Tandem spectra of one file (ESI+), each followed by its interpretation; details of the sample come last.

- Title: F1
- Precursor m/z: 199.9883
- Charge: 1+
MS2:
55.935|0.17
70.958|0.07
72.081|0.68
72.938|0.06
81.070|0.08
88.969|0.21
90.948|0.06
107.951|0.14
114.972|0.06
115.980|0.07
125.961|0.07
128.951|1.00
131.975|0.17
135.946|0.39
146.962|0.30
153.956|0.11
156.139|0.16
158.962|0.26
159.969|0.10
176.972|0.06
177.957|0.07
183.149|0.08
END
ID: Likely inorganic or metal-containing ion. Estimated probability 0.80. Elutes at 2.1 min.

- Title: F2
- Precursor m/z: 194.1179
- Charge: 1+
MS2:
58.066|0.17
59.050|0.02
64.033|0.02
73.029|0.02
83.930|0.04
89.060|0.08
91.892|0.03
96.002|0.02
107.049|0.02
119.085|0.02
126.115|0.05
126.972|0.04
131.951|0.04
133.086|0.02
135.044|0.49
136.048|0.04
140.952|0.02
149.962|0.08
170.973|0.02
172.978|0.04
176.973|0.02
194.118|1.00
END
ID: Best ion formula, uncertain: C11H16NO2+. Estimated probability 0.66. Elutes at 2.1 min.
Peak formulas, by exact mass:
194.118 = precursor
135.044 = C8H7O2+
107.049 = C7H7O+
58.066 = C3H8N+
Possible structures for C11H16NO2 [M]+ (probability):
(3-carboxyphenyl)methyl-trimethylazanium, C[N+](C)(C)Cc1cccc(C(=O)O)c1 (37%)
(4-carboxyphenyl)methyl-trimethylazanium, C[N+](C)(C)Cc1ccc(C(=O)O)cc1 (5%)
other (58%)

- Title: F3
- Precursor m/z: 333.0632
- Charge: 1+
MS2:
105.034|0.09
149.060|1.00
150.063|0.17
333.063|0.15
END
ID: [M+Na]+ of C12H14N4O4S, probably Sulfadimethoxine, COc1cc(NS(=O)(=O)c2ccc(N)cc2)nc(OC)n1. Likely class: Benzene and substituted derivatives. Another ion of the same compound would help confirm this. Estimated probability 0.74. Elutes at 1.9 min.
Peak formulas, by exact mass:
333.063 = precursor
149.060 = C9H9O2+
105.034 = C7H5O+

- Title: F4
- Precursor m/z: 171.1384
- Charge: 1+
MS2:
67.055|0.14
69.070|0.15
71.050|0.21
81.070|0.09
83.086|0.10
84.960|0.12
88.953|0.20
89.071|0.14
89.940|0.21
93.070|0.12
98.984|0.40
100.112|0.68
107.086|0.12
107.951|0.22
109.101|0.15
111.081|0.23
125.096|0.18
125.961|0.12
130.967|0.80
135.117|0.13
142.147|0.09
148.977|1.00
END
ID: Ion C10H19O2+, likely [M+H]+ of C10H18O2; structure open. Much of the strong signal is not assigned to this ion. Elutes at 2.3 min.

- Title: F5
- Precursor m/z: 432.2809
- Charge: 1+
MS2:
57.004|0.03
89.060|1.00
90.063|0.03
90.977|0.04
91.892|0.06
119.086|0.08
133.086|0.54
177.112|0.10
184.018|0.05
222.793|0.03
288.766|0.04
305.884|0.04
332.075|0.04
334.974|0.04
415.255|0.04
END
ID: [M+NH4]+ of C18H38O10, probably Nonaethylene glycol, OCCOCCOCCOCCOCCOCCOCCOCCOCCO. Likely class: Organooxygen compounds. Estimated probability 0.85. Elutes at 2.4 min.
Peak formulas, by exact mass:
415.255 = C18H39O10+
177.112 = C8H17O4+ (*CCOCCOCCOCCO)
133.086 = C6H13O3+ (*CCOCCOCCO)
119.086 = C9H11+
89.060 = C4H9O2+ (*CCOCCO)
Possible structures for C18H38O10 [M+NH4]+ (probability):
Nonaethylene glycol, OCCOCCOCCOCCOCCOCCOCCOCCOCCO (85%)
other (15%)

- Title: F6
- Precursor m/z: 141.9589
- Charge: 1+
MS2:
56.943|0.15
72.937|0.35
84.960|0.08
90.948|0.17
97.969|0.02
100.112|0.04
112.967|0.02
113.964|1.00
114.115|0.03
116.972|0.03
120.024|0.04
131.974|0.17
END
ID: Likely inorganic or metal-containing ion. Estimated probability 0.80. Elutes at 2.0 min.

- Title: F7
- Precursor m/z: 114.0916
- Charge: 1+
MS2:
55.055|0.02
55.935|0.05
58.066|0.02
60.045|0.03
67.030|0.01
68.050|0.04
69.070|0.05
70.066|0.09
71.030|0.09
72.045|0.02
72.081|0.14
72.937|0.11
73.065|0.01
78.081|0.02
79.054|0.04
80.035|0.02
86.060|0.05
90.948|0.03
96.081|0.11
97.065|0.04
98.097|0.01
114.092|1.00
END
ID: Ion C6H12NO+, likely [M+H]+ of C6H11NO; structure open. Estimated probability 0.83. Elutes at 2.6 min.
Peak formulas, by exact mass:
114.092 = precursor
97.065 = C6H9O+
96.081 = C6H10N+
86.060 = C4H8NO+
79.054 = C6H7+
73.065 = C4H9O+
72.081 = C4H10N+
72.045 = C3H6NO+
70.066 = C4H8N+
69.070 = C5H9+
68.050 = C4H6N+
60.045 = C2H6NO+
58.066 = C3H8N+
55.055 = C4H7+
Possible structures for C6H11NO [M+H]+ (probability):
3-iminohexan-2-one, CCCC(=N)C(C)=O (8%)
2-Acetylpyrrolidine, CC(=O)C1CCCN1 (5%)
5-iminohexan-2-one, CC(=N)CCC(C)=O (3%)
other (84%)

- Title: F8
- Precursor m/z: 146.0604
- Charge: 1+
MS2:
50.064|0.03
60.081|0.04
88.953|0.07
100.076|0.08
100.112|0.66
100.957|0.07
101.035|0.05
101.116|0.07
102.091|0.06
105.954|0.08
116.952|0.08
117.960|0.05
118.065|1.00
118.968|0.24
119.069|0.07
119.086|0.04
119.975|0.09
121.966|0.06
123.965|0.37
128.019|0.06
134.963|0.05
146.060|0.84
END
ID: Ion formula C9H8NO+; adduct and structure open. Elutes at 2.6 min.

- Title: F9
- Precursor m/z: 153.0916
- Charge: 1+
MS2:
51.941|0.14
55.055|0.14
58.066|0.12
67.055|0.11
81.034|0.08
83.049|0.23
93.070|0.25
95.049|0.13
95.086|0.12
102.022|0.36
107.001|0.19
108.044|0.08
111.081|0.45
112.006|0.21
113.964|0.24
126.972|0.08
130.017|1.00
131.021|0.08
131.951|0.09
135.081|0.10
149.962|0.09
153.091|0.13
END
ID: Ion C9H13O2+, likely [M+H]+ of C9H12O2; structure open. Much of the strong signal is not assigned to this ion. Elutes at 2.4 min.

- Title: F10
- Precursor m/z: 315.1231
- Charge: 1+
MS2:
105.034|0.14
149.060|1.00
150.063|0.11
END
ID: [M+H]+ of C18H18O5, probably Diethylene glycol dibenzoate, O=C(OCCOCCOC(=O)c1ccccc1)c1ccccc1. Estimated probability 0.84. Elutes at 2.2 min.
Peak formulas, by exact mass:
149.060 = C9H9O2+ (*CCOC(=O)c1ccccc1)
105.034 = C7H5O+ benzoyl
Possible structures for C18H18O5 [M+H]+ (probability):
Diethylene glycol dibenzoate, O=C(OCCOCCOC(=O)c1ccccc1)c1ccccc1 (84%)
other (16%)

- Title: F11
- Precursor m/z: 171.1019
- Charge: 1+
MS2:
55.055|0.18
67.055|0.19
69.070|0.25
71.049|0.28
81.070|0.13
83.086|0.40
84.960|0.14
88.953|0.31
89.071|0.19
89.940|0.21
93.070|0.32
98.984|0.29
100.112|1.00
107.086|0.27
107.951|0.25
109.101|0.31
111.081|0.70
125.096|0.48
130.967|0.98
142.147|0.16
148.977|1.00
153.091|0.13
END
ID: Ion C9H15O3+, likely [M+H]+ of C9H14O3; structure open. Much of the strong signal is not assigned to this ion. Elutes at 2.4 min.

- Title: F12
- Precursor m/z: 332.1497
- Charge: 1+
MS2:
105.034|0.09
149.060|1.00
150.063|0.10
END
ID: Likely Diethylene glycol dibenzoate, O=C(OCCOCCOC(=O)c1ccccc1)c1ccccc1 or a close isomer (C18H18O5, [M+NH4]+). Likely class: Benzene and substituted derivatives. Estimated probability 0.89. Elutes at 2.0 min.
Peak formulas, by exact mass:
149.060 = C9H9O2+
105.034 = C7H5O+
Possible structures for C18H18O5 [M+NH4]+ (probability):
Diethylene glycol dibenzoate, O=C(OCCOCCOC(=O)c1ccccc1)c1ccccc1 (49%)
other (51%)

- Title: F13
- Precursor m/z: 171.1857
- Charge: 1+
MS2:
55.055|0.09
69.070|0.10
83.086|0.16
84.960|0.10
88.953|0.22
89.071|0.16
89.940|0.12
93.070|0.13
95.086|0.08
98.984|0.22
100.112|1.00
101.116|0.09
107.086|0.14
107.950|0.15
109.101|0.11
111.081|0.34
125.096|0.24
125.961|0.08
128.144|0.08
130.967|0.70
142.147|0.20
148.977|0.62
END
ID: Ion C10H23N2+, likely [M+H]+ of C10H22N2; structure open. Much of the strong signal is not assigned to this ion. Elutes at 2.6 min.

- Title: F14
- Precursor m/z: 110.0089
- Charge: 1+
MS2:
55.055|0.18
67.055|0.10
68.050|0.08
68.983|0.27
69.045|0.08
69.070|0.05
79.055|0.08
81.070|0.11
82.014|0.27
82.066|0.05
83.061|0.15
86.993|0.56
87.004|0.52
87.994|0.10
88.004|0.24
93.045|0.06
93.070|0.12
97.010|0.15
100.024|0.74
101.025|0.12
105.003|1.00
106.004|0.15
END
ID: Likely magnesium adduct ion: MgC3H4NO2+. Estimated probability 0.96. Elutes at 2.4 min.

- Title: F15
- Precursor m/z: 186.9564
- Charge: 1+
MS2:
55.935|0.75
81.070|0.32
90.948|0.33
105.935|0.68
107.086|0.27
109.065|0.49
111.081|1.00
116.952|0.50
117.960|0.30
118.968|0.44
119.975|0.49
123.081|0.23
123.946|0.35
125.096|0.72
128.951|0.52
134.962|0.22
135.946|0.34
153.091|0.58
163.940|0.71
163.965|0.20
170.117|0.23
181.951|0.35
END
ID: Likely iron adduct ion: FeC4H5NO4+. A better scan would help confirm this. Estimated probability 0.85. Elutes at 2.4 min.

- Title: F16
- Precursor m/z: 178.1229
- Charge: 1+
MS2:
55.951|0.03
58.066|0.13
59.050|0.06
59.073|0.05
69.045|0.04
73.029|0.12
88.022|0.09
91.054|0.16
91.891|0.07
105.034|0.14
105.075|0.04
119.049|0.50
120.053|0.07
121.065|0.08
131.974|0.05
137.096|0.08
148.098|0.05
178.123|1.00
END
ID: [M]+ of C11H16NO; best candidate, uncertain: trimethyl(phenacyl)azanium, C[N+](C)(C)CC(=O)c1ccccc1. Estimated probability 0.53. Elutes at 2.6 min.
Peak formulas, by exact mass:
178.123 = precursor
137.096 = C9H13O+
121.065 = C8H9O+
119.049 = C8H7O+
105.034 = C7H5O+
91.054 = C7H7+
59.050 = C3H7O+
58.066 = C3H8N+
Possible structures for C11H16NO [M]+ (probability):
trimethyl(phenacyl)azanium, C[N+](C)(C)CC(=O)c1ccccc1 (53%)
other (47%)

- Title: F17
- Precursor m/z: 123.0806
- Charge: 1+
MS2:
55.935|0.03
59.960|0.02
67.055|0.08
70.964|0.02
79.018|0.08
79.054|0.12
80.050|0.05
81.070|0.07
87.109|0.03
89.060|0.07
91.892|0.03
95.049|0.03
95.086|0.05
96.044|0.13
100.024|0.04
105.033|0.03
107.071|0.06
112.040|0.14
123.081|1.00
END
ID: Ion formula C8H11O+; adduct and structure open. Possibly formed in the source. Elutes at 2.0 min.

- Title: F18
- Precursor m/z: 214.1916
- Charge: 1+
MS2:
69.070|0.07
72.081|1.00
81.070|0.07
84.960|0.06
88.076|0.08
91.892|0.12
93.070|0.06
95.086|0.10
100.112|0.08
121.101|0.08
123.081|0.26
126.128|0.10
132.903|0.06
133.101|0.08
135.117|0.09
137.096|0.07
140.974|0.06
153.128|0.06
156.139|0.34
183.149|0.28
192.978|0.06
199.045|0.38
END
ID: Precursor loses CH5N to 183.149. By mass alone: 156.139 C9H18NO+, 153.128 C10H17O+, 126.128 C8H16N+, 100.112 C6H14N+, 95.086 C7H11+, 88.076 C4H10NO+, 81.070 C6H9+, 72.081 C4H10N+, 69.070 C5H9+. No formula scored well. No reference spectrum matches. Elutes at 2.5 min.

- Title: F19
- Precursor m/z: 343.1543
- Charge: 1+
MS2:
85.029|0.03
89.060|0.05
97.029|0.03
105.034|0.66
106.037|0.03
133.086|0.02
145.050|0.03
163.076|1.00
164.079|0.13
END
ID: [M+H]+ of C20H22O5; best candidate, uncertain: Di(propylene glycol) dibenzoate, CC(COCC(C)OC(=O)c1ccccc1)OC(=O)c1ccccc1. Likely class: Benzene and substituted derivatives. Estimated probability 0.60. Elutes at 2.3 min.
Peak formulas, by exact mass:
163.076 = C10H11O2+
105.034 = C7H5O+
Possible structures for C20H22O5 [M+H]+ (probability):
Di(propylene glycol) dibenzoate, CC(COCC(C)OC(=O)c1ccccc1)OC(=O)c1ccccc1 (60%)
2-(2-benzoyloxypropoxy)propyl benzoate, CC(COC(=O)c1ccccc1)OCC(C)OC(=O)c1ccccc1 (11%)
3-(3-benzoyloxypropoxy)propyl benzoate, O=C(OCCCOCCCOC(=O)c1ccccc1)c1ccccc1 (10%)
2-(1-benzoyloxypropan-2-yloxy)propyl benzoate, CC(COC(=O)c1ccccc1)OC(C)COC(=O)c1ccccc1 (9%)
other (10%)

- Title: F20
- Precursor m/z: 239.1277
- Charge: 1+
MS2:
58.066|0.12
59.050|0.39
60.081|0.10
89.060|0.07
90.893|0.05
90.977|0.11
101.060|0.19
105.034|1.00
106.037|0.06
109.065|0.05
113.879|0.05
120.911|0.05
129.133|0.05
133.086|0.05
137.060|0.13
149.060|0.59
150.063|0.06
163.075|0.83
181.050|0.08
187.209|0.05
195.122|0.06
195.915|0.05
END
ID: Best ion formula, uncertain: C13H19O4+. Estimated probability 0.71. Elutes at 2.5 min.
Peak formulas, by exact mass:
181.050 = C9H9O4+
163.075 = C10H11O2+
149.060 = C9H9O2+
137.060 = C8H9O2+
133.086 = C6H13O3+
109.065 = C7H9O+
105.034 = C7H5O+
101.060 = C5H9O2+
89.060 = C4H9O2+
59.050 = C3H7O+

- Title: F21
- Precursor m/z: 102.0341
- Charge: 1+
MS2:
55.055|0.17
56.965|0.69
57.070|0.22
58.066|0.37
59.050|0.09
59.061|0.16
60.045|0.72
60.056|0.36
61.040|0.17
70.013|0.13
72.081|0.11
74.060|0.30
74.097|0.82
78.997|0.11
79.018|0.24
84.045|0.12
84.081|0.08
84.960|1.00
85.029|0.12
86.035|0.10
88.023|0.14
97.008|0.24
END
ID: No formula scored well. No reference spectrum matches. Elutes at 1.9 min.

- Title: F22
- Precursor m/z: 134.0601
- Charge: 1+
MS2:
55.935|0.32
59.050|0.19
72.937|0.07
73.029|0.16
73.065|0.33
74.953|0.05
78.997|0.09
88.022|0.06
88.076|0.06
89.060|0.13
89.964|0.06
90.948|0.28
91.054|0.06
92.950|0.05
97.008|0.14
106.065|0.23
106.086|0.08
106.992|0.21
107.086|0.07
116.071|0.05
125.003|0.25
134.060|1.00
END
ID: Best ion formula, uncertain: C8H8NO+. Much of the strong signal is not assigned to this ion. Elutes at 2.1 min.

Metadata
Sample origin: Mus musculus
MS platform: Q Exactive
Preparation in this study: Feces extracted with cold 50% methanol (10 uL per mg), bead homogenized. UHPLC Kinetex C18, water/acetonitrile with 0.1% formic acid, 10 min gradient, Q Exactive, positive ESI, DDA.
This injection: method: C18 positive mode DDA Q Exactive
Project: Maternal Infant Mouse Antibiotics
Accession: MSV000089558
